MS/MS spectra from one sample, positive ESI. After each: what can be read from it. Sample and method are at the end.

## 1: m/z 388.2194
pico 84.044 intens. 1.000 = C4H6NO+ | pico 86.097 intens. 0.891 = C5H12N+ | pico 240.097 intens. 0.848 = C10H14N3O4+ | pico 129.066 intens. 0.795 = C5H9N2O2+ | pico 112.112 intens. 0.735 = C7H14N+ | pico 72.081 intens. 0.703 = C4H10N+ | pico 129.139 intens. 0.655 = C7H17N2+ | pico 370.209 intens. 0.524 = C16H28N5O5+ loss of H2O | pico 128.082 intens. 0.509 = C5H10N3O+ | pico 70.065 intens. 0.487 = C4H8N+ | pico 239.114 intens. 0.421 = C10H15N4O3+ | pico 83.061 intens. 0.387 = C4H7N2+ | pico 128.070 intens. 0.363 = C6H10NO2+ | pico 132.102 intens. 0.361 = C6H14NO2+.
Interpretation: [M+H]+ of C16H29N5O6; a weak lead is Gln-Gln-Leu, CC(C)CC(NC(=O)C(CCC(N)=O)NC(=O)C(N)CCC(N)=O)C(=O)O or something close to it. RT = 44 s.
Candidates for C16H29N5O6 [M+H]+, with the chance of each: 43% Gln-Gln-Leu, CC(C)CC(NC(=O)C(CCC(N)=O)NC(=O)C(N)CCC(N)=O)C(=O)O; 10% Gln-Gln-Ile, CCC(C)C(NC(=O)C(CCC(N)=O)NC(=O)C(N)CCC(N)=O)C(=O)O; 47% none of these

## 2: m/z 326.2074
pico 70.065 intens. 1.000 = C4H8N+ | pico 213.123 intens. 0.963 = C10H17N2O3+ | pico 183.149 intens. 0.392 = C10H19N2O+ | pico 211.144 intens. 0.382 = C11H19N2O2+ | pico 86.097 intens. 0.269 = C5H12N+ | pico 116.071 intens. 0.263 = C5H10NO2+ | pico 98.060 intens. 0.083 = C5H8NO+ | pico 84.081 intens. 0.078 = C5H10N+ | pico 178.086 intens. 0.065 = C10H12NO2+ | pico 88.039 intens. 0.064 = C3H6NO2+ | pico 85.028 intens. 0.062 = C4H5O2+ | pico 84.044 intens. 0.060 = C4H6NO+ | pico 326.207 intens. 0.054 = C16H28N3O4+ precursor | pico 214.127 intens. 0.052.
Interpretation: [M+H]+ of C16H27N3O4; a weak lead is Ile-Pro-Pro, CCC(C)C(N)C(=O)N1CCCC1C(=O)N1CCCC1C(=O)O or something close to it. Likely class: Polypeptides. RT = 45 s.
Candidates for C16H27N3O4 [M+H]+, with the chance of each: 56% Ile-Pro-Pro, CCC(C)C(N)C(=O)N1CCCC1C(=O)N1CCCC1C(=O)O; 13% Leu-Pro-Pro, CC(C)CC(N)C(=O)N1CCCC1C(=O)N1CCCC1C(=O)O; 31% none of these

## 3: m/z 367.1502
pico 188.071 intens. 1.000 = C11H10NO2+ | pico 229.097 intens. 0.888 = C13H13N2O2+ | pico 191.048 intens. 0.710 | pico 146.060 intens. 0.503 = C9H8NO+ | pico 332.112 intens. 0.414 = C17H18NO6+ loss of H2O + NH3 | pico 144.065 intens. 0.372 = C6H10NO3+ | pico 156.081 intens. 0.347 = C11H10N+ | pico 349.139 intens. 0.335 = C17H21N2O6+ loss of H2O | pico 252.072 intens. 0.322 | pico 144.081 intens. 0.305 = C10H10N+ | pico 122.009 intens. 0.288 = C2H4NO5+ | pico 130.065 intens. 0.250 = C9H8N+ | pico 276.123 intens. 0.239 = C15H18NO4+ loss of C2H5NO3 | pico 239.052 intens. 0.234.
Interpretation: Likely 1-beta-D-Glucopyranosyl-L-tryptophan, NC(Cc1cn(C2OC(CO)C(O)C(O)C2O)c2ccccc12)C(=O)O or a close isomer (C17H22N2O7, [M+H]+). RT = 45 s.
Candidates for C17H22N2O7 [M+H]+, with the chance of each: 30% Tryptophan 2-C-mannoside, NC(Cc1c(C2OC(CO)C(O)C(O)C2O)[nH]c2ccccc12)C(=O)O; 22% 1-beta-D-Glucopyranosyl-L-tryptophan, NC(Cc1cn(C2OC(CO)C(O)C(O)C2O)c2ccccc12)C(=O)O; 3% O=C(O)C1Cc2c([nH]c3ccccc23)C(C(O)C(O)C(O)C(O)CO)N1; 45% none of these

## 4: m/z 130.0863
pico 84.081 intens. 1.000 = C5H10N+ loss of CH2O2 | pico 84.044 intens. 0.666 = C4H6NO+ loss of C2H6O | pico 130.086 intens. 0.348 = C6H12NO2+ precursor | pico 111.044 intens. 0.296 | pico 112.112 intens. 0.130 | pico 83.049 intens. 0.099 = C5H7O+ loss of CH5NO | pico 56.965 intens. 0.063 | pico 72.081 intens. 0.053 = C4H10N+ loss of C2H2O2 | pico 70.065 intens. 0.049 = C4H8N+ loss of C2H4O2 | pico 73.065 intens. 0.042 = C4H9O+ loss of C2H3NO | pico 97.028 intens. 0.042 | pico 85.084 intens. 0.035 | pico 103.054 intens. 0.034 | pico 83.060 intens. 0.034.
Interpretation: Likely formula C6H11NO2 ([M+H]+, ion C6H12NO2+). A better scan would help confirm this. RT = 45 s.
Candidates for C6H11NO2 [M+H]+, with the chance of each: 6% Pipecolic acid, O=C(O)C1CCCCN1; 5% 2-imino-3-methylpentanoic acid, CCC(C)C(=N)C(=O)O; 4% 2-iminohexanoic acid, CCCCC(=N)C(=O)O; 85% none of these

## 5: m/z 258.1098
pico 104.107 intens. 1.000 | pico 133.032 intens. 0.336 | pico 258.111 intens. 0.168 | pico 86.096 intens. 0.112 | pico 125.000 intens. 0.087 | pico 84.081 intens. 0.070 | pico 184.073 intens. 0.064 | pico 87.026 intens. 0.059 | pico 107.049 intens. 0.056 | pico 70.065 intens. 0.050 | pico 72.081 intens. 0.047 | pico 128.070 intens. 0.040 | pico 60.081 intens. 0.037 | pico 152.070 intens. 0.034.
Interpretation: By mass alone: 107.049 C7H7O+, 104.107 C5H14NO+, 86.096 C5H12N+, 84.081 C5H10N+, 70.065 C4H8N+. Formula: undetermined. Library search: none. RT = 46 s

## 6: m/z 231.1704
pico 86.096 intens. 1.000 = C5H12N+ | pico 70.065 intens. 0.577 = C4H8N+ | pico 85.029 intens. 0.237 = C4H5O2+ | pico 71.069 intens. 0.231 | pico 72.081 intens. 0.178 = C4H10N+ | pico 214.180 intens. 0.170 | pico 116.070 intens. 0.125 = C5H10NO2+ | pico 84.081 intens. 0.105 = C5H10N+ | pico 117.074 intens. 0.090 | pico 87.100 intens. 0.085 | pico 69.034 intens. 0.077 = C4H5O+ | pico 212.165 intens. 0.075 | pico 88.040 intens. 0.074 = C3H6NO2+ | pico 69.070 intens. 0.072 = C5H9+.
Interpretation: [M+H]+ of C11H22N2O3; a weak lead is H-Ile-Val-OH, CCC(C)C(N)C(=O)NC(C(=O)O)C(C)C or something close to it. Likely class: Carboxylic acids and derivatives. RT = 46 s.
Candidates for C11H22N2O3 [M+H]+, with the chance of each: 11% H-Ile-Val-OH, CCC(C)C(N)C(=O)NC(C(=O)O)C(C)C; 9% Leucylvaline, CC(C)CC(N)C(=O)NC(C(=O)O)C(C)C; 80% none of these

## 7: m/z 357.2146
pico 86.097 intens. 1.000 = C5H12N+ | pico 131.118 intens. 0.243 = C6H15N2O+ | pico 242.150 intens. 0.194 = C11H20N3O3+ | pico 116.071 intens. 0.149 = C5H10NO2+ | pico 84.081 intens. 0.126 = C5H10N+ | pico 129.102 intens. 0.121 = C6H13N2O+ | pico 70.066 intens. 0.120 = C4H8N+ | pico 225.123 intens. 0.113 = C11H17N2O3+ | pico 309.181 intens. 0.071 | pico 227.104 intens. 0.045 | pico 110.071 intens. 0.036 | pico 72.081 intens. 0.028 | pico 150.092 intens. 0.027 | pico 226.119 intens. 0.027.
Interpretation: [M+H]+ of C16H28N4O5; a weak lead is Ile-Gln-Pro, CCC(C)C(N)C(=O)NC(CCC(N)=O)C(=O)N1CCCC1C(=O)O or something close to it. Likely class: Carboxylic acids and derivatives. RT = 47 s

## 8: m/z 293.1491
pico 234.076 intens. 1.000 = C12H12NO4+ loss of C3H9N | pico 293.149 intens. 0.645 = C15H21N2O4+ precursor | pico 206.081 intens. 0.478 = C11H12NO3+ loss of C4H9NO | pico 162.055 intens. 0.243 = C9H8NO2+ | pico 148.039 intens. 0.106 = C8H6NO2+ | pico 147.044 intens. 0.093 = C9H7O2+ | pico 72.081 intens. 0.057 = C4H10N+ | pico 204.103 intens. 0.052 = C12H14NO2+ loss of C3H7NO2 | pico 235.079 intens. 0.046 | pico 84.081 intens. 0.044 = C5H10N+ | pico 86.096 intens. 0.039 | pico 70.065 intens. 0.035 | pico 87.044 intens. 0.035 | pico 136.076 intens. 0.034.
Interpretation: Ion formula probably C15H21N2O4+. A better scan would help confirm this. RT = 47 s

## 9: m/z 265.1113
pico 122.071 intens. 1.000 = C6H8N3+ | pico 265.112 intens. 0.808 = C12H17N4OS+ precursor | pico 144.048 intens. 0.241 = C6H10NOS+ | pico 136.076 intens. 0.125 = C8H10NO+ | pico 105.070 intens. 0.094 = C8H9+ | pico 81.045 intens. 0.066 = C4H5N2+ | pico 86.060 intens. 0.060 = C4H8NO+ | pico 84.044 intens. 0.056 = C4H6NO+ | pico 207.059 intens. 0.056 = C10H11N2OS+ loss of C2H6N2 | pico 248.089 intens. 0.047 | pico 84.081 intens. 0.045 = C5H10N+ | pico 119.049 intens. 0.041 = C8H7O+ | pico 134.096 intens. 0.040 = C9H12N+ | pico 177.049 intens. 0.027.
Interpretation: Ion formula probably C12H17N4OS+. RT = 47 s

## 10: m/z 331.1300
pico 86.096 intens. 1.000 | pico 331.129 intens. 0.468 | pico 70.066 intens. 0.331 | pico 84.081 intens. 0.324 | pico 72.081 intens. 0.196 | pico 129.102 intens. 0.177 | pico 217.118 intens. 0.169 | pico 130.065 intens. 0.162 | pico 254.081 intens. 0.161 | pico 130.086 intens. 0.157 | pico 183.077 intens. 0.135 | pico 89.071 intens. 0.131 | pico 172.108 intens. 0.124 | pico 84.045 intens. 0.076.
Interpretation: By mass alone: 130.086 C6H12NO2+, 130.065 C9H8N+, 129.102 C6H13N2O+, 89.071 C3H9N2O+, 86.096 C5H12N+, 84.081 C5H10N+, 84.045 C4H6NO+, 72.081 C4H10N+, 70.066 C4H8N+. Formula: undetermined. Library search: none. RT = 48 s

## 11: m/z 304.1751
pico 304.176 intens. 1.000 = C15H22N5O2+ precursor | pico 245.129 intens. 0.969 = C14H17N2O2+ loss of CH5N3 | pico 86.097 intens. 0.738 = C5H12N+ | pico 132.102 intens. 0.396 = C6H14NO2+ | pico 172.039 intens. 0.355 = C10H6NO2+ | pico 217.134 intens. 0.353 = C13H17N2O+ loss of C2H5N3O | pico 185.092 intens. 0.299 | pico 159.112 intens. 0.274 = C7H15N2O2+ | pico 145.060 intens. 0.249 | pico 240.135 intens. 0.231 | pico 84.081 intens. 0.212 = C5H10N+ | pico 143.118 intens. 0.178 = C7H15N2O+ | pico 190.050 intens. 0.173 | pico 127.050 intens. 0.173 = C5H7N2O2+.
Interpretation: Ion formula probably C15H22N5O2+. RT = 49 s.
Candidates for C15H21N5O2 [M+H]+, with the chance of each: 41% N=C(N)NCCCC1NC(=O)C(Cc2ccccc2)NC1=O; 59% none of these

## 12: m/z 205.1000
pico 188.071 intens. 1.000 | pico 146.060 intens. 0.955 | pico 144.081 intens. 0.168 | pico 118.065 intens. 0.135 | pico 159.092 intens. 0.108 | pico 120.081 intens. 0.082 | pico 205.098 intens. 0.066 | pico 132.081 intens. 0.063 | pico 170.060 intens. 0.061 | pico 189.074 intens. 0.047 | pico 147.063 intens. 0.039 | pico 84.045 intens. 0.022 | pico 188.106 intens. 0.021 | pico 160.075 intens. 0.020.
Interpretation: Formula: undetermined. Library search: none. RT = 50 s

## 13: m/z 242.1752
pico 196.170 intens. 1.000 = C12H22NO+ loss of CH2O2 | pico 242.176 intens. 0.541 = C13H24NO3+ precursor | pico 86.097 intens. 0.353 = C5H12N+ | pico 83.061 intens. 0.336 | pico 84.081 intens. 0.212 = C5H10N+ | pico 84.045 intens. 0.078 = C4H6NO+ | pico 196.145 intens. 0.065 | pico 104.107 intens. 0.058 = C5H14NO+ | pico 70.066 intens. 0.057 = C4H8N+ | pico 197.174 intens. 0.057 | pico 131.118 intens. 0.050 | pico 224.093 intens. 0.047 | pico 133.032 intens. 0.038 | pico 72.081 intens. 0.028.
Interpretation: Likely formula C13H23NO3 ([M+H]+, ion C13H24NO3+). Likely class: Carboxylic acids and derivatives. RT = 51 s

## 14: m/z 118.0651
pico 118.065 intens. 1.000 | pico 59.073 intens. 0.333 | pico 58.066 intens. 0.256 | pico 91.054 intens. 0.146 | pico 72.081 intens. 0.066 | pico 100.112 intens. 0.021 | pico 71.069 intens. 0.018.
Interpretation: Ion formula C8H8N+; adduct and structure open. A better scan would help confirm this. RT = 51 s

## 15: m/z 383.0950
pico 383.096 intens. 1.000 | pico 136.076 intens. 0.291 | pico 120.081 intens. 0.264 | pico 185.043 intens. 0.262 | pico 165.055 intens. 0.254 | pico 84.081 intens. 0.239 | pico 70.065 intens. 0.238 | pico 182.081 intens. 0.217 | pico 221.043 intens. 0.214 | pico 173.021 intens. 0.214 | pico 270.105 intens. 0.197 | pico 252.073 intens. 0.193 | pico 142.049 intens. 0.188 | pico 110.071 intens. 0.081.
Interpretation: Losses from the precursor: C6H10O5 to 221.043. By mass alone: 142.049 C6H8NO3+, 136.076 C8H10NO+, 120.081 C8H10N+, 110.071 C5H8N3+, 84.081 C5H10N+, 70.065 C4H8N+. Formula: undetermined. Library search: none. RT = 51 s

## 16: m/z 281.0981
pico 136.062 intens. 1.000 = C5H6N5+ protonated adenine | pico 162.041 intens. 0.680 = C6H4N5O+ (piece *C(=O)Nc1ncnc2nc[nH]c12) | pico 137.071 intens. 0.117 = C7H9N2O+ | pico 120.066 intens. 0.097 = C4H10NO3+ (piece *NC(C(=O)O)C(C)O) | pico 235.143 intens. 0.087 | pico 234.112 intens. 0.073 | pico 123.079 intens. 0.068 | pico 120.081 intens. 0.067 | pico 112.112 intens. 0.053 | pico 87.044 intens. 0.051 = C4H7O2+ | pico 84.081 intens. 0.047 = C5H10N+ | pico 134.060 intens. 0.040 | pico 110.071 intens. 0.040 | pico 86.096 intens. 0.038.
Interpretation: Likely 3-hydroxy-2-(7H-purin-6-ylcarbamoylamino)butanoic acid, CC(O)C(NC(=O)Nc1ncnc2nc[nH]c12)C(=O)O (C10H12N6O4, [M+H]+). RT = 51 s.
Candidates for C10H12N6O4 [M+H]+, with the chance of each: 70% 3-hydroxy-2-(7H-purin-6-ylcarbamoylamino)butanoic acid, CC(O)C(NC(=O)Nc1ncnc2nc[nH]c12)C(=O)O; 30% none of these

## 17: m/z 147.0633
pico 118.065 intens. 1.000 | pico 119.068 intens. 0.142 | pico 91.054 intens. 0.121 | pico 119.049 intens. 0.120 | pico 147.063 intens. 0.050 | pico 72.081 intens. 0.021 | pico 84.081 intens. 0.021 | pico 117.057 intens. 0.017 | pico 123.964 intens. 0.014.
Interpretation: Formula: undetermined. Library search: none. RT = 52 s

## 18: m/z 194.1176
pico 194.118 intens. 1.000 = C11H16NO2+ precursor | pico 135.044 intens. 0.508 = C8H7O2+ loss of C3H9N | pico 58.066 intens. 0.140 = C3H8N+ | pico 70.065 intens. 0.080 = C4H8N+ | pico 148.112 intens. 0.054 = C10H14N+ loss of CH2O2 | pico 166.087 intens. 0.053 = C9H12NO2+ loss of C2H4 | pico 148.075 intens. 0.044 = C9H10NO+ loss of C2H6O | pico 80.050 intens. 0.037 = C5H6N+ | pico 176.070 intens. 0.037 | pico 124.039 intens. 0.035 = C6H6NO2+ loss of C5H10 | pico 151.039 intens. 0.028 | pico 107.049 intens. 0.027 = C7H7O+ loss of C4H9NO | pico 166.050 intens. 0.027 | pico 153.054 intens. 0.026.
Interpretation: Likely formula C11H15NO2 ([M+H]+, ion C11H16NO2+). RT = 53 s

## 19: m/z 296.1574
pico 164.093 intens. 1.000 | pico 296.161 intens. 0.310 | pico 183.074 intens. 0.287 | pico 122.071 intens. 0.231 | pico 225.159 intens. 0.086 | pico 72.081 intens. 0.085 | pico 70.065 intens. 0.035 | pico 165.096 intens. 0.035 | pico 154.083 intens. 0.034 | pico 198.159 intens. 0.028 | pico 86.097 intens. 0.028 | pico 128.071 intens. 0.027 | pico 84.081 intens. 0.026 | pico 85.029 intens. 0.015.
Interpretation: Ion formula C12H23N3NaO4+; adduct and structure open. This ion alone may not settle the call. RT = 55 s

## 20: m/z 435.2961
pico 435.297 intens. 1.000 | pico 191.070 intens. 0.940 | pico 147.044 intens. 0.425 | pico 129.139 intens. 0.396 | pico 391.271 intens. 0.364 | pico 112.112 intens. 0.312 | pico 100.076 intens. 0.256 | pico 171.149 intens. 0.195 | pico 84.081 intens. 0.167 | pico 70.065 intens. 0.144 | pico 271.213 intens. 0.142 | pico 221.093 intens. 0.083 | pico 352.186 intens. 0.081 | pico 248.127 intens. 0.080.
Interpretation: By mass alone: 171.149 C9H19N2O+, 129.139 C7H17N2+, 112.112 C7H14N+, 100.076 C5H10NO+, 84.081 C5H10N+, 70.065 C4H8N+. Candidate ion formulas, none certain: C23H39N4O4+ (score 0.45, explains 87%). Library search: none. RT = 58 s

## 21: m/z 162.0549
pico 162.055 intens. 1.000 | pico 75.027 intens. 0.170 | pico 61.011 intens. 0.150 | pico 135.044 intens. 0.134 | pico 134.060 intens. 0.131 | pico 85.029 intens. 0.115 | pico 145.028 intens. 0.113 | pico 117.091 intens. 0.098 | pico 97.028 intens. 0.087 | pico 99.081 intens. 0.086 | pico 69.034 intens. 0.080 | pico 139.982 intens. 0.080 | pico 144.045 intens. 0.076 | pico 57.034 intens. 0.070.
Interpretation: Ion formula C9H8NO2+; adduct and structure open. RT = 58 s

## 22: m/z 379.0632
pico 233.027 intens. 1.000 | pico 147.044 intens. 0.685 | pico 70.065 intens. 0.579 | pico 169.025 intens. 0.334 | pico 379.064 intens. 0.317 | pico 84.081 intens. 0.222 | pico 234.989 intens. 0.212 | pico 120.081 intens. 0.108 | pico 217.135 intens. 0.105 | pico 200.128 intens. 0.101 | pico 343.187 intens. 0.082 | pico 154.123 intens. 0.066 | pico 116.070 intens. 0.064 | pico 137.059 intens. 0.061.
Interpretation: By mass alone: 120.081 C8H10N+, 116.070 C5H10NO2+, 84.081 C5H10N+, 70.065 C4H8N+. Formula: undetermined. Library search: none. RT = 58 s

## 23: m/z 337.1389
pico 84.081 intens. 1.000 = C5H10N+ | pico 60.056 intens. 0.942 | pico 146.060 intens. 0.659 = C9H8NO+ | pico 208.133 intens. 0.658 = C12H18NO2+ | pico 127.087 intens. 0.531 = C6H11N2O+ | pico 188.070 intens. 0.435 = C11H10NO2+ | pico 191.073 intens. 0.405 = C14H9N+• | pico 69.070 intens. 0.350 = C5H9+ | pico 119.053 intens. 0.350 | pico 229.098 intens. 0.331 = C13H13N2O2+ | pico 130.086 intens. 0.328 = C6H12NO2+ | pico 190.123 intens. 0.265 = C12H16NO+ | pico 337.143 intens. 0.254 | pico 302.102 intens. 0.235 = C16H16NO5+ loss of H2O + NH3.
Interpretation: Ion formula probably C16H21N2O6+. A better scan would help confirm this. RT = 59 s

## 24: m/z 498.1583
pico 498.158 intens. 1.000 = C20H29NNaO12+ precursor | pico 347.095 intens. 0.203 = C12H20NaO10+ | pico 112.075 intens. 0.085 = C6H10NO+ | pico 174.053 intens. 0.076 = C8H9NNaO2+ | pico 140.070 intens. 0.070 = C7H10NO2+ | pico 70.065 intens. 0.054 = C4H8N+ | pico 84.081 intens. 0.021 = C5H10N+ | pico 203.052 intens. 0.019 = C6H12NaO6+ | pico 152.100 intens. 0.016 | pico 351.166 intens. 0.016 = C15H27O9+ | pico 271.287 intens. 0.014 | pico 79.990 intens. 0.013.
Interpretation: Ion formula probably C20H29NNaO12+. RT = 62 s.
Candidates for C20H29NO12 [M+Na]+, with the chance of each: 9% CC(=O)Nc1ccc(OC2OC(CO)C(OC3OC(CO)C(O)C(O)C3O)C(O)C2O)cc1; 7% NC(=O)C(OC1OC(COC2OC(CO)C(O)C(O)C2O)C(O)C(O)C1O)c1ccccc1; 3% CC(=O)Nc1ccc(OC2OC(COC3OC(CO)C(O)C(O)C3O)C(O)C(O)C2O)cc1 (in silico); 81% none of these

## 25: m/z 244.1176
pico 133.032 intens. 1.000 | pico 198.112 intens. 0.978 = C10H16NO3+ loss of CH2O2 | pico 244.117 intens. 0.726 = C11H18NO5+ precursor | pico 86.096 intens. 0.718 = C5H12N+ | pico 84.081 intens. 0.714 = C5H10N+ | pico 169.086 intens. 0.624 = C9H13O3+ loss of C2H5NO2 | pico 142.050 intens. 0.408 = C6H8NO3+ | pico 85.028 intens. 0.381 = C4H5O2+ | pico 184.133 intens. 0.361 | pico 70.065 intens. 0.341 = C4H8N+ | pico 130.050 intens. 0.181 = C5H8NO3+ | pico 144.081 intens. 0.178 = C10H10N+ | pico 72.081 intens. 0.177 = C4H10N+ | pico 69.070 intens. 0.173 = C5H9+.
Interpretation: Ion formula probably C11H18NO5+. Likely class: Carboxylic acids and derivatives. RT = 62 s

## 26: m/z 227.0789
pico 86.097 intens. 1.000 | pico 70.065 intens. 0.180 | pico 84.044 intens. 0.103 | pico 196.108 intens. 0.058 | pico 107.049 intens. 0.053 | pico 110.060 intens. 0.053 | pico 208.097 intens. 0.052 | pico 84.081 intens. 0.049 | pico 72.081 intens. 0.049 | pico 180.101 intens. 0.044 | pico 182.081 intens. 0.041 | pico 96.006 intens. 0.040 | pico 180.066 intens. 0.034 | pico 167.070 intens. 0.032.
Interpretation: Ion formula C11H12N2NaO2+; adduct and structure open. RT = 62 s

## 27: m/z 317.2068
pico 84.081 intens. 1.000 = C5H10N+ | pico 147.113 intens. 0.271 = C6H15N2O2+ | pico 130.086 intens. 0.261 = C6H12NO2+ | pico 186.076 intens. 0.245 = C8H12NO4+ | pico 142.086 intens. 0.218 = C7H12NO2+ | pico 317.207 intens. 0.192 = C15H29N2O5+ precursor | pico 128.070 intens. 0.129 = C6H10NO2+ | pico 140.071 intens. 0.094 = C7H10NO2+ | pico 228.160 intens. 0.076 = C12H22NO3+ loss of C3H7NO2 | pico 72.081 intens. 0.065 = C4H10N+ | pico 129.102 intens. 0.062 = C6H13N2O+ | pico 254.175 intens. 0.057 = C14H24NO3+ loss of CH5NO2 | pico 98.096 intens. 0.051 = C6H12N+ | pico 70.065 intens. 0.047 = C4H8N+.
Interpretation: Likely formula C15H28N2O5 ([M+H]+, ion C15H29N2O5+). Likely class: Carboxylic acids and derivatives. RT = 63 s.
Candidates for C15H28N2O5 [M+H]+, with the chance of each: 13% 9-[[(5S)-5-amino-5-carboxypentyl]amino]-9-oxononanoic acid, NC(CCCCNC(=O)CCCCCCCC(=O)O)C(=O)O; 4% 9-[[(1S)-5-amino-1-carboxypentyl]amino]-9-oxononanoic acid, NCCCCC(NC(=O)CCCCCCCC(=O)O)C(=O)O (in silico); 83% none of these

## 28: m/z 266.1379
pico 207.065 intens. 1.000 = C11H11O4+ loss of C3H9N | pico 122.071 intens. 0.231 | pico 163.039 intens. 0.140 = C9H7O3+ | pico 266.137 intens. 0.101 = C14H20NO4+ precursor | pico 177.054 intens. 0.085 = C10H9O3+ loss of C4H11NO | pico 136.076 intens. 0.062 = C8H10NO+ | pico 144.048 intens. 0.060 | pico 208.069 intens. 0.047 | pico 70.065 intens. 0.031 | pico 124.086 intens. 0.030 | pico 145.029 intens. 0.030 | pico 72.081 intens. 0.022 | pico 166.087 intens. 0.022 | pico 81.045 intens. 0.020.
Interpretation: Likely formula C14H20NO4 ([M]+, ion C14H20NO4+). RT = 63 s.
Candidates for C14H20NO4 [M]+, with the chance of each: 31% Caffeoylcholine, C[N+](C)(C)CCOC(=O)C=Cc1ccc(O)c(O)c1; 69% none of these

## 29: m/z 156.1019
pico 156.102 intens. 1.000 = C8H14NO2+ precursor | pico 86.060 intens. 0.443 | pico 140.047 intens. 0.359 | pico 138.091 intens. 0.154 | pico 138.055 intens. 0.144 | pico 110.097 intens. 0.137 | pico 110.071 intens. 0.121 | pico 95.049 intens. 0.110 = C6H7O+ loss of C2H7NO | pico 123.044 intens. 0.100 | pico 137.024 intens. 0.093 | pico 84.081 intens. 0.090 | pico 113.963 intens. 0.090 | pico 72.937 intens. 0.076 | pico 128.107 intens. 0.059.
Interpretation: Ion formula probably C8H14NO2+. This ion alone may not settle the call. RT = 64 s

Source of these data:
Source given for the study: C57BL/6N
Acquired on: Q Exactive
Preparation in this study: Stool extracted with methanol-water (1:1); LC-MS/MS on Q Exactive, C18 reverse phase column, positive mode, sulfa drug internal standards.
Extract: methanol-water (1:1)
Time: necropsy
Latitude and longitude as deposited: 42.06 N, 87.67 W
Material: control food
Method: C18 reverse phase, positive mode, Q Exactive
Data set: ONR Primary - Stool
